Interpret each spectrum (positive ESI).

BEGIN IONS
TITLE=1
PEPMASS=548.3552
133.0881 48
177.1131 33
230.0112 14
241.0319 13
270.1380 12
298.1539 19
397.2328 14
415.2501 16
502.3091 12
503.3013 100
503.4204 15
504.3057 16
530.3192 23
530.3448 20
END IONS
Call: Losses from the precursor: H2O to 530.3448, C2H7N to 503.3013, C2H6O to 502.3091. RT = 2.8 min

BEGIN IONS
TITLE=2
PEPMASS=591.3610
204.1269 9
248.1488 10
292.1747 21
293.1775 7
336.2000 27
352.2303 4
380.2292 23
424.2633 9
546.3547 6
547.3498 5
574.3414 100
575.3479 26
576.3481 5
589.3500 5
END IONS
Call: Best ion formula, uncertain: C26H55O14+. This scan alone may not settle the call. RT = 2.8 min

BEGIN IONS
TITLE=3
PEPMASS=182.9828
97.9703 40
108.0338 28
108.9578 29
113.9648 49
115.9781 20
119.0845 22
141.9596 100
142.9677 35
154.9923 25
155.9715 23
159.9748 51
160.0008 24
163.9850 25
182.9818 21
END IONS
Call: Likely inorganic or metal-containing ion. This scan alone may not settle the call. Estimated probability 0.63. RT = 2.9 min

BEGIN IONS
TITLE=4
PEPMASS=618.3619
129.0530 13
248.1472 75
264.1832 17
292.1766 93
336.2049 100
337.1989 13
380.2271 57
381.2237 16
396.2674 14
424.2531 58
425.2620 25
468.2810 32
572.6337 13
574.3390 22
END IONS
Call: Tentative formulas, best first: C27H57NO12P+ (score 0.17, explains 90%); C34H52NO9+ (score 0.15, explains 90%). RT = 2.9 min

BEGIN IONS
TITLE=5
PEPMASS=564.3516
89.0584 26 C4H9O2+ (piece *CCOCCO)
103.0393 46 C4H7O3+
104.0426 14
133.0872 55 C6H13O3+ (piece *CCOCCOCCO)
175.0976 17 C8H15O4+
177.1115 34 C8H17O4+ (piece *CCOCCOCCOCCO)
178.1381 12
191.0996 11
221.1415 17
442.2535 13
547.3325 100 C24H51O13+ loss of NH3
548.3355 41
561.3099 42
562.3076 15
END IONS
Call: [M+NH4]+ of C24H50O13, probably dodecaethylene glycol, OCCOCCOCCOCCOCCOCCOCCOCCOCCOCCOCCOCCO. Likely class: Organooxygen compounds. This scan alone may not settle the call. Estimated probability 0.75. RT = 2.9 min.
Candidates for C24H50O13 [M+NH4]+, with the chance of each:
  dodecaethylene glycol, OCCOCCOCCOCCOCCOCCOCCOCCOCCOCCOCCOCCO, p=0.75
  something else, p=0.25

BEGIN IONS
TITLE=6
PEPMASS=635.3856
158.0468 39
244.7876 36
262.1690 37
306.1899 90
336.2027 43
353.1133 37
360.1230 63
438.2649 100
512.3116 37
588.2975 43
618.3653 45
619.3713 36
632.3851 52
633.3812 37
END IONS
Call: Best ion formula, uncertain: C28H59O15+. This scan alone may not settle the call. Much of the strong signal is not assigned to this ion. RT = 2.9 min

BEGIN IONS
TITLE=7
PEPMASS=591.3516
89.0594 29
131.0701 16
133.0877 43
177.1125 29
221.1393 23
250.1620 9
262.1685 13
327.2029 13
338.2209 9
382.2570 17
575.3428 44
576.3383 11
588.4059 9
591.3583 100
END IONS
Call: Best ion formula, uncertain: C26H55O14+. This scan alone may not settle the call. RT = 3.0 min

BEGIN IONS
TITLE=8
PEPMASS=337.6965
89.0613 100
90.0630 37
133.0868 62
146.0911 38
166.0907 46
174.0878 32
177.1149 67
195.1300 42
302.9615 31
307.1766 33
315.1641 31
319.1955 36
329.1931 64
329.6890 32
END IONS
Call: Small ions: 89.0613 C4H9O2+. RT = 3.0 min

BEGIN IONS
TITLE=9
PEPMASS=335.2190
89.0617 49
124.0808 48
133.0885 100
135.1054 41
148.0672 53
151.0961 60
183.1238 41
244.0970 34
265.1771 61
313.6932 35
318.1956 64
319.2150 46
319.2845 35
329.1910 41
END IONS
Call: Best ion formula, uncertain: C20H31O4+. This scan alone may not settle the call. Much of the strong signal is not assigned to this ion. RT = 3.0 min

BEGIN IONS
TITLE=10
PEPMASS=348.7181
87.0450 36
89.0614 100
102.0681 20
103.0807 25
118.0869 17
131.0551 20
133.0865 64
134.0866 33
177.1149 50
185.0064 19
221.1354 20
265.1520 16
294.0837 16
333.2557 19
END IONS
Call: Small ions: 118.0869 C5H12NO2+, 89.0614 C4H9O2+, 87.0450 C4H7O2+. RT = 3.1 min

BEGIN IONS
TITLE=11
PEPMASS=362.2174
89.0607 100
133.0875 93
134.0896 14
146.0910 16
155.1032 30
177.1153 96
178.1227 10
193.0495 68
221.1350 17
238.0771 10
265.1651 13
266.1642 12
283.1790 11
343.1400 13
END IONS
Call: Small ions: 89.0607 C4H9O2+. RT = 3.1 min

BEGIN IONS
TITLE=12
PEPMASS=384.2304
87.0447 7 C4H7O2+
89.0616 93
91.0655 7
133.0867 100 C6H13O3+
146.0988 6
155.1022 10 C7H16NaO2+
164.1047 6 C8H15NNaO+
177.1132 72 C8H17O4+
190.1201 6 C10H17NNaO+
199.1265 19
221.1400 16 C10H21O5+
295.1957 6
341.6577 7
382.2146 18
END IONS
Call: Best ion formula, uncertain: C18H35NNaO6+. This ion alone may not settle the call. Estimated probability 0.61. RT = 3.2 min

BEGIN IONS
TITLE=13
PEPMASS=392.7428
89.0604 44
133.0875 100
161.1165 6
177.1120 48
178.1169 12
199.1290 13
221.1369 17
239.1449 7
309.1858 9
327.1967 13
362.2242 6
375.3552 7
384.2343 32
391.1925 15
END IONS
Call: Small ions: 89.0604 C4H9O2+. RT = 3.2 min

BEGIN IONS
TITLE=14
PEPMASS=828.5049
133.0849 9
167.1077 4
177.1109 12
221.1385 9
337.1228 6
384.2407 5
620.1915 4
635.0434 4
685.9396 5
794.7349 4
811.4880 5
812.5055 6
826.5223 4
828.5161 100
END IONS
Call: Best ion formula, uncertain: C36H78NO19+. This scan alone may not settle the call. RT = 3.3 min

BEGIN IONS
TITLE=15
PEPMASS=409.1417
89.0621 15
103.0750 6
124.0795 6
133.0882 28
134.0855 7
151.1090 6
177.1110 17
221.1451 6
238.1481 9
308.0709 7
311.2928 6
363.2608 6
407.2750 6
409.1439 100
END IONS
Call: The ion is C18H26NaO9+. This ion alone may not settle the call. RT = 3.3 min

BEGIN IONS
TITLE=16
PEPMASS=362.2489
97.1017 3
121.1005 3
151.0979 4 C6H15O4+
214.1626 4
243.1559 9 C13H23O4+
251.2009 20 C16H27O2+
269.2116 6 C16H29O3+ loss of C2H7NO3
308.2199 25 C18H30NO3+ loss of 3 H2O
309.2330 5
326.2314 100 C18H32NO4+ loss of 2 H2O
327.2342 13
344.2416 18 C18H34NO5+ loss of H2O
345.2548 4
362.2491 14 C18H36NO6+ (precursor)
END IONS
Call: Best ion formula, uncertain: C18H36NO6+. Estimated probability 0.76. RT = 3.3 min

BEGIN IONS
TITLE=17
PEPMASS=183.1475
85.0630 2
97.9724 5
113.9662 3
141.9609 21
142.0330 2
142.9612 2
143.0881 3
155.9596 2
156.1392 98 C9H18NO+ loss of HCN
156.1789 5
157.1451 16
159.9645 3
170.1159 2
183.1484 100 C10H19N2O+ (precursor)
END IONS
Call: Ion C10H19N2O+, likely [M+H]+ of C10H18N2O; structure open. This scan alone may not settle the call. Estimated probability 0.86. RT = 3.3 min

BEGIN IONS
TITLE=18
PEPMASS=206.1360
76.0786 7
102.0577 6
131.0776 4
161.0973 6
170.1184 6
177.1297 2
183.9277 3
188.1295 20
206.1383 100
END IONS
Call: The ion is C9H20NO4+. This scan alone may not settle the call. RT = 3.4 min

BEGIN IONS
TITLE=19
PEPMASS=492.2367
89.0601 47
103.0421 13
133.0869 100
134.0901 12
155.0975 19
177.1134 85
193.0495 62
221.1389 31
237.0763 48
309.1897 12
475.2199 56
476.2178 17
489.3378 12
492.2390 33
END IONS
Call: Small ions: 89.0601 C4H9O2+. RT = 3.4 min

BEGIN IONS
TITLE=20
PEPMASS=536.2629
89.0611 49 C4H9O2+
103.0382 14 C4H7O3+
133.0859 74 C6H13O3+
177.1128 100 C8H17O4+
193.0472 63 C10H9O4+
210.1229 14
221.1415 28
237.0728 50 C12H13O5+
265.1652 15 C12H25O6+
309.1877 13
519.2438 31 C24H39O12+ loss of NH3
520.2493 25
525.3317 13
527.3146 13
END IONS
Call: Best ion formula, uncertain: C24H42NO12+. This scan alone may not settle the call. Estimated probability 0.84. RT = 3.5 min

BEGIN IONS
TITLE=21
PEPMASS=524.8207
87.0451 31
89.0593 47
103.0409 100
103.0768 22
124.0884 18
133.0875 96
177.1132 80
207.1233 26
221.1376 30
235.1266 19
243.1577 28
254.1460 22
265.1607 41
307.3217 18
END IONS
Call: Small ions: 103.0768 C5H11O2+, 89.0593 C4H9O2+, 87.0451 C4H7O2+. RT = 3.5 min

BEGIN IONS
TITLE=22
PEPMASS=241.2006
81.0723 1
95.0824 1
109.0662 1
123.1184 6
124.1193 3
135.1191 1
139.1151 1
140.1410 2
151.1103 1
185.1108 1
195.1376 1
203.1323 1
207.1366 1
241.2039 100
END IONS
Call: Small ions: 123.1184 C9H15+. RT = 3.5 min

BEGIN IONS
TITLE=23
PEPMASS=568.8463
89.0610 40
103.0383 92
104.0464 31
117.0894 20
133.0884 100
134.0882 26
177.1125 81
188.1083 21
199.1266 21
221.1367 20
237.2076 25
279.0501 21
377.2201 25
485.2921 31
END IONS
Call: Small ions: 103.0383 C4H7O3+, 89.0610 C4H9O2+. RT = 3.6 min

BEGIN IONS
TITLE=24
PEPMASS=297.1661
99.1046 12
119.0518 13
133.0758 13
180.9749 15
191.1387 13
191.9288 12
215.1407 22 C15H19O+ loss of CH6O4
233.1528 100 C15H21O2+ loss of CH2O2 + H2O
242.0479 10
251.1364 15
251.1633 43 C15H23O3+ loss of CH2O2
261.0583 12
279.1601 33 C16H23O4+ loss of H2O
295.1512 20
END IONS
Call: Ion C16H25O5+, likely [M+H]+ of C16H24O5; structure open. This scan alone may not settle the call. Estimated probability 0.78. RT = 3.6 min

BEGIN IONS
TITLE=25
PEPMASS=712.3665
133.0885 17
175.0981 10 C8H15O4+
177.1130 21 C8H17O4+
193.0508 55 C10H9O4+
221.1381 7 C10H21O5+
237.0763 33 C12H13O5+
281.1029 14 C14H17O6+
695.3497 15 C32H55O16+ loss of NH3
696.3525 9
700.9242 14
709.4609 18
709.9494 29
710.4504 8
712.3735 100 C32H58NO16+ (precursor)
END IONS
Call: Best ion formula, uncertain: C32H58NO16+. This scan alone may not settle the call. Estimated probability 0.72. RT = 3.7 min

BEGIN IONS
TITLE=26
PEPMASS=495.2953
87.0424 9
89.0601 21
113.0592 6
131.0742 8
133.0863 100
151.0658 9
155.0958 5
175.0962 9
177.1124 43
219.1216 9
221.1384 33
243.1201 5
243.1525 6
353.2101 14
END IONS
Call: Small ions: 89.0601 C4H9O2+, 87.0424 C4H7O2+. RT = 3.8 min

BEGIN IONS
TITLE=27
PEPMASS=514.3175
89.0611 68 C4H9O2+
131.0695 28 C6H11O3+
133.0870 100 C6H13O3+
134.0863 19
155.1043 22
175.0986 20
177.1125 45 C8H17O4+
199.1303 18 C11H19O3+
215.1250 28 C11H19O4+
221.1430 18
235.1194 19
327.2098 17
499.3369 17
514.3133 17
END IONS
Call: Best ion formula, uncertain: C23H48NO11+. This scan alone may not settle the call. Estimated probability 0.77. RT = 3.8 min.
Candidates, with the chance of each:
  C#CCOCCOCCOCCOCCOCCOCCOCCOCCOCCOCCO as [M+NH4]+, p=0.15
  CC(C)(C)OC(=O)NCCOCCOCCOCCOCCOCCOCCOCCOCCO as [M+H]+, p=0.03
  something else, p=0.82

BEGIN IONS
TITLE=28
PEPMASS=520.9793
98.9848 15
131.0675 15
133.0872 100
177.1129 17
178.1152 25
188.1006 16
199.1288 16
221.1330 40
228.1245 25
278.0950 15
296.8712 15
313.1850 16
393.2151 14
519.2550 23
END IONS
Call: No confident match or formula. RT = 3.8 min

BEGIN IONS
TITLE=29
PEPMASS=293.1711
123.1172 6 C9H15+
157.0491 17 C7H9O4+
179.0749 6
181.1288 6
203.0923 12
211.1561 5
229.1572 31 C16H21O+ loss of CH2O2 + H2O
247.1697 100 C16H23O2+ loss of CH2O2
248.1756 15
249.1703 7
265.1098 5
275.1678 9
277.1250 12
293.1752 48 C17H25O4+ (precursor)
END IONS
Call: Ion C17H25O4+, likely [M+H]+ of C17H24O4; structure open. This scan alone may not settle the call. Estimated probability 0.71. RT = 3.8 min

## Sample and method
Species: Homo sapiens
Instrument: maXis
Preparation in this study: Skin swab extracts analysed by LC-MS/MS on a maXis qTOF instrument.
Material: skin swab extract
Data set: skin swabs
Keywords: skin swabs, lesions
Repository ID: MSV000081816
